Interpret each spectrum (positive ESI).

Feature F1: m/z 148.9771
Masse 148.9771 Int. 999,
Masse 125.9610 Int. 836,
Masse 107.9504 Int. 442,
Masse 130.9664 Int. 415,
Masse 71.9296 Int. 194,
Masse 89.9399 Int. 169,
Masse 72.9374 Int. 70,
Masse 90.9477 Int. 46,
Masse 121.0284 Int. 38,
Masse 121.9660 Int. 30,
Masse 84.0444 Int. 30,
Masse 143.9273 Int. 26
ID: Likely iron adduct ion: FeC2H7NO3+. Elutes at 2.4 min.

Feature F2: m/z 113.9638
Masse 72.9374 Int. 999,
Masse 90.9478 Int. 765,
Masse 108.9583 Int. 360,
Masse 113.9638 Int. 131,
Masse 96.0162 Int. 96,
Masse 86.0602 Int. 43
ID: Likely iron adduct ion: FeC2H4NO+. Elutes at 2.4 min.

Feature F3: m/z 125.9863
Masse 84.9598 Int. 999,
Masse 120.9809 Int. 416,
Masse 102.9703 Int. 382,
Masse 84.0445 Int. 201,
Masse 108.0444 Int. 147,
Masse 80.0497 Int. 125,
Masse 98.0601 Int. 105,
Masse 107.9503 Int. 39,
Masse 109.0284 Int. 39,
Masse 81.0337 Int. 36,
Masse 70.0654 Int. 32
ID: Likely calcium adduct ion: CaC3H4NO2+. Elutes at 2.4 min.

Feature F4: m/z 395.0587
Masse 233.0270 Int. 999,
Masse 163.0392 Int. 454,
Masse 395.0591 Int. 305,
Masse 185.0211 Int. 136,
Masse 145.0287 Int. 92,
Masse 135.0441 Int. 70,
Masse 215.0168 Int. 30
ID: [M+Na]+ of C15H16O11; best candidate, uncertain: 2-O-caffeoylglucaric acid, O=C(C=Cc1ccc(O)c(O)c1)OC(C(=O)O)C(O)C(O)C(O)C(=O)O. Elutes at 2.5 min.
Fragment ions: 135.0441 C8H7O2+; 145.0287 C9H5O2+; 163.0392 C9H7O3+; 185.0211 C9H6NaO3+; 233.0270 C6H10NaO8+; 395.0591 precursor
Structure candidates for C15H16O11 [M+Na]+, most likely first: 2-O-caffeoylglucaric acid, O=C(C=Cc1ccc(O)c(O)c1)OC(C(=O)O)C(O)C(O)C(O)C(=O)O 60%; O=C(C=Cc1ccc(O)c(O)c1)OC(=O)C(O)C(O)C(O)C(O)C(=O)O 4%; other 36%

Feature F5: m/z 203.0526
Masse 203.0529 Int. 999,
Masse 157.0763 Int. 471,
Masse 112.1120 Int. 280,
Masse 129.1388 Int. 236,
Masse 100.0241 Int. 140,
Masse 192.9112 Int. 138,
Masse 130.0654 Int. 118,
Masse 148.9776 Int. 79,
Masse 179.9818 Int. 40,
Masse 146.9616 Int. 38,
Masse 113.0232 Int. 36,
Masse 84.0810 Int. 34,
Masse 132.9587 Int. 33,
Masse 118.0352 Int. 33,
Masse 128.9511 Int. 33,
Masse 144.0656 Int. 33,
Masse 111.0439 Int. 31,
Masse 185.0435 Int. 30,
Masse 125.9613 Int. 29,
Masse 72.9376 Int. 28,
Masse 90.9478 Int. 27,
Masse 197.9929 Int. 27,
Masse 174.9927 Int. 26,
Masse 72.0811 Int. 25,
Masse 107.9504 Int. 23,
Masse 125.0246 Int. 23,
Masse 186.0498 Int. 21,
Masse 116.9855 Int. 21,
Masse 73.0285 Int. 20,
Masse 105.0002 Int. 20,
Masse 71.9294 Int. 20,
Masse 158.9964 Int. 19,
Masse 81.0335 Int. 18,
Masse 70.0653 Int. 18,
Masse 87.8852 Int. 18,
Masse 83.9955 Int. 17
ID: Ion formula probably C6H12NaO6+. A better scan would help confirm this. Elutes at 2.5 min.

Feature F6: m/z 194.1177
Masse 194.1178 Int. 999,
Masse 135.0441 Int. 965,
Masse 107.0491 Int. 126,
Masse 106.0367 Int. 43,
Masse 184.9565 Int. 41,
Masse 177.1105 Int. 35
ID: Tentatively (4-carboxyphenyl)methyl-trimethylazanium, C[N+](C)(C)Cc1ccc(C(=O)O)cc1 or a related isomer (C11H16NO2, [M]+). Elutes at 2.5 min.
Fragment ions: 107.0491 C7H7O+ loss of C4H9NO; 135.0441 C8H7O2+ loss of C3H9N; 194.1178 precursor
Structure candidates for C11H16NO2 [M]+, most likely first: (4-carboxyphenyl)methyl-trimethylazanium, C[N+](C)(C)Cc1ccc(C(=O)O)cc1 33%; (3-carboxyphenyl)methyl-trimethylazanium, C[N+](C)(C)Cc1cccc(C(=O)O)c1 6%; other 61%

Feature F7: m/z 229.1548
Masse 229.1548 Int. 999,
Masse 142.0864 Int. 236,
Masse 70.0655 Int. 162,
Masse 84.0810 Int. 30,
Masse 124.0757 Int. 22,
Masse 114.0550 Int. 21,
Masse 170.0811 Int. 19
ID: [M]+ of C11H21N2O3; best candidate, uncertain: Tmap, CC(C(=O)N1CCCC1C(=O)[O-])[N+](C)(C)C. Elutes at 2.5 min.
Fragment ions: 70.0655 C4H8N+; 84.0810 C5H10N+; 114.0550 C5H8NO2+; 124.0757 C7H10NO+; 142.0864 C7H12NO2+ loss of C4H9NO; 170.0811 C8H12NO3+ loss of C3H9N; 229.1548 precursor
Structure candidates for C11H20N2O3 [M]+, most likely first: Tmap, CC(C(=O)N1CCCC1C(=O)[O-])[N+](C)(C)C 69%; other 31%

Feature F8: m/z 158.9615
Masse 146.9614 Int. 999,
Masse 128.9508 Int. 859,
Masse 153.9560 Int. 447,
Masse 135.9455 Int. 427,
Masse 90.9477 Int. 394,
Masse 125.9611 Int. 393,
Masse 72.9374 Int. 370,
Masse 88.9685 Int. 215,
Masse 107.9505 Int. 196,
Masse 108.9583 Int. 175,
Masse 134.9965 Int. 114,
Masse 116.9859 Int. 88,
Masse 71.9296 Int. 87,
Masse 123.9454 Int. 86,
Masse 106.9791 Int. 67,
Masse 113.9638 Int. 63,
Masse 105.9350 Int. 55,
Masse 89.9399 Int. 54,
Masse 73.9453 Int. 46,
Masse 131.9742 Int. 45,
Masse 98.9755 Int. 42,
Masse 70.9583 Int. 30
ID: Likely inorganic or metal-containing ion. Elutes at 2.5 min.

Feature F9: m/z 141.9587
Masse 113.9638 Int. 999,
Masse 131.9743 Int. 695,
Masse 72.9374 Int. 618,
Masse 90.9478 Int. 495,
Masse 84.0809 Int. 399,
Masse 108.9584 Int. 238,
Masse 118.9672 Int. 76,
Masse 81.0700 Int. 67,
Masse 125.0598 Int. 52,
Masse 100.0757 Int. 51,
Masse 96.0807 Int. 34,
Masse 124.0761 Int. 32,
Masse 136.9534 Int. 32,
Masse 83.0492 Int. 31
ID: Likely inorganic or metal-containing ion. Elutes at 2.5 min.

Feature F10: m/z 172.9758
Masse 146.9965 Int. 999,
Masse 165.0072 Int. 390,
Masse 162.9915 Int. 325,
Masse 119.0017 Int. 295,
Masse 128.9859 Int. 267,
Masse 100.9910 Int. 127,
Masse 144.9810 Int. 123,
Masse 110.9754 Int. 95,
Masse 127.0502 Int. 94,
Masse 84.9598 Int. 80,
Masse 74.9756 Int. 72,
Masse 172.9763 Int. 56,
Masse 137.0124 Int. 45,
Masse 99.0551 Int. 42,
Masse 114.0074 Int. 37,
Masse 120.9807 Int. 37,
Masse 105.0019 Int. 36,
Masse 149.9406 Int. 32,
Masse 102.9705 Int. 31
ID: Likely calcium adduct ion: CaC4H5O5+. Elutes at 2.5 min.

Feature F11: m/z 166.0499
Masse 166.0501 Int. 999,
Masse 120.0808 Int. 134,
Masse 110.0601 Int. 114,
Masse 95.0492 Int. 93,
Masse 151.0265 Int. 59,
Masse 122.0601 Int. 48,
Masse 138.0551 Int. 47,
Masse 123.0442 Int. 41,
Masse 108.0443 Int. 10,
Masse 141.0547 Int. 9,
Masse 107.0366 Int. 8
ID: Ion C8H8NO3+, likely [M+H]+ of C8H7NO3; structure open. Elutes at 2.5 min.
Fragment ions: 95.0492 C6H7O+ loss of C2HNO2; 108.0443 C6H6NO+ loss of C2H2O2; 110.0601 C6H8NO+ loss of C2O2; 122.0601 C7H8NO+ loss of CO2; 123.0442 C7H7O2+ loss of HNCO; 138.0551 C7H8NO2+ loss of CO; 151.0265 C7H5NO3+•; 166.0501 precursor
Structure candidates for C8H7NO3 [M+H]+, most likely first: Coixol, COc1ccc2nc(O)oc2c1 45%; 5-methoxy-3H-1,3-benzoxazol-2-one, COc1ccc2oc(=O)[nH]c2c1 11%; other 44%

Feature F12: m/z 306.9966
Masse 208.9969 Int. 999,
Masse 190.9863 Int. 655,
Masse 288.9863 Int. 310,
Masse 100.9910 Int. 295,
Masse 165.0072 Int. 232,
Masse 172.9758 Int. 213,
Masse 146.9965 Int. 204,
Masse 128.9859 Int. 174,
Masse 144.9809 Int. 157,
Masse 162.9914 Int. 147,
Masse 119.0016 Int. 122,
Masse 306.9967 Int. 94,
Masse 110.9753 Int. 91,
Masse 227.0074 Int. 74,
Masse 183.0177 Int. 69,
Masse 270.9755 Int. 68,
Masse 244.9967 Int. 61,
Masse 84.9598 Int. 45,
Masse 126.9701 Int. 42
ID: Likely calcium adduct ion: CaC8H11O10+. Elutes at 2.5 min.

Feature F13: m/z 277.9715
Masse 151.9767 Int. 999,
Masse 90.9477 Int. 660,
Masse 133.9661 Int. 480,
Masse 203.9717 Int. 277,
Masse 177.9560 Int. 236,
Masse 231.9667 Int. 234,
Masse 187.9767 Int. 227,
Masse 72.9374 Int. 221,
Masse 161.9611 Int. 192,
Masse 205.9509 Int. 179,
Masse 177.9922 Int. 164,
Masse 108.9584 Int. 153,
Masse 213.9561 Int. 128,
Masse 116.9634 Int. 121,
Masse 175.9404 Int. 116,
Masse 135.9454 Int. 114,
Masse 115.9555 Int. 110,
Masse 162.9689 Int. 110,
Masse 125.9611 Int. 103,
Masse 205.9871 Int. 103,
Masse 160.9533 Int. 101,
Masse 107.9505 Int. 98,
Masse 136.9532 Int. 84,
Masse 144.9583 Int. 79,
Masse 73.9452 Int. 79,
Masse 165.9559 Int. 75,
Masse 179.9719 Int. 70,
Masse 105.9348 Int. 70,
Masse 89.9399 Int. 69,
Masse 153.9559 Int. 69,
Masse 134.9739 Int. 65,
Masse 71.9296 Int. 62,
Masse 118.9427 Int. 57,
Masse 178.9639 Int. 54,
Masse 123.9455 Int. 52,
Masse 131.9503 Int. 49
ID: Likely inorganic or metal-containing ion. Elutes at 2.6 min.

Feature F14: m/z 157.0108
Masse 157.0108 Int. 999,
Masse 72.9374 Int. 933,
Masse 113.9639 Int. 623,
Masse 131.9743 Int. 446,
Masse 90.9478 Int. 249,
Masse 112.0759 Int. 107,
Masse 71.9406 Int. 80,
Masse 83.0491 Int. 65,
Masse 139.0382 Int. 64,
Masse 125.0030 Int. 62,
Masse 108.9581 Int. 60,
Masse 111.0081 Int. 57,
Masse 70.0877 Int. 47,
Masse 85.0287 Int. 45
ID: Likely inorganic or metal-containing ion. Elutes at 2.6 min.

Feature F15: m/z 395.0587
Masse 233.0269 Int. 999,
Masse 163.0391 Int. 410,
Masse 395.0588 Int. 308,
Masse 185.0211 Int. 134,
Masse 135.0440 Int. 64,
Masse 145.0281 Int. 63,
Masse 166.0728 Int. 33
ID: [M+Na]+ of C15H16O11; best candidate, uncertain: 2-O-caffeoylglucaric acid, O=C(C=Cc1ccc(O)c(O)c1)OC(C(=O)O)C(O)C(O)C(O)C(=O)O. Elutes at 2.6 min.
Fragment ions: 135.0440 C8H7O2+; 145.0281 C9H5O2+; 163.0391 C9H7O3+; 185.0211 C9H6NaO3+; 233.0269 C6H10NaO8+; 395.0588 precursor
Structure candidates for C15H16O11 [M+Na]+, most likely first: 2-O-caffeoylglucaric acid, O=C(C=Cc1ccc(O)c(O)c1)OC(C(=O)O)C(O)C(O)C(O)C(=O)O 60%; O=C(C=Cc1ccc(O)c(O)c1)OC(=O)C(O)C(O)C(O)C(O)C(=O)O 4%; other 36%

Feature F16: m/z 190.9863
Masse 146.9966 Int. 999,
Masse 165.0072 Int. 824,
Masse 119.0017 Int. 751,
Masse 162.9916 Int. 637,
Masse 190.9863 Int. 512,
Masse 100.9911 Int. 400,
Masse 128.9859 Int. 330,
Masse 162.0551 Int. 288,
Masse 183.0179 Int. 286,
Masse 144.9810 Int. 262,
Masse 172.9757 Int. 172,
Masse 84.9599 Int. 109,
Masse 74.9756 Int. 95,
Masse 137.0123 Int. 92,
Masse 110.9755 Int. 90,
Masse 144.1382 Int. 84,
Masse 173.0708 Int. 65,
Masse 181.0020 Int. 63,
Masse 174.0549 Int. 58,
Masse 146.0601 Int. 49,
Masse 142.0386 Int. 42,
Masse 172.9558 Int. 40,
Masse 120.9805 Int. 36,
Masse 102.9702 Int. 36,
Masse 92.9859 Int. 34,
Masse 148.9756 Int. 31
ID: Likely calcium adduct ion: CaC4H7O6+. Elutes at 2.7 min.

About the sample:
Organism or sample type: Solanum lycopersicum
Mass spectrometer: Q Exactive
Study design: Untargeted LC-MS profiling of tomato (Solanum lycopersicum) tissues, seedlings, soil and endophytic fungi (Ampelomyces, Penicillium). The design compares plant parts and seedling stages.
Sample: extract: methanol-water (1:1); method: Scherzo column, positive ESI, Q Exactive; material: Stem
Dataset: Tomato Endophyte Positive Mode
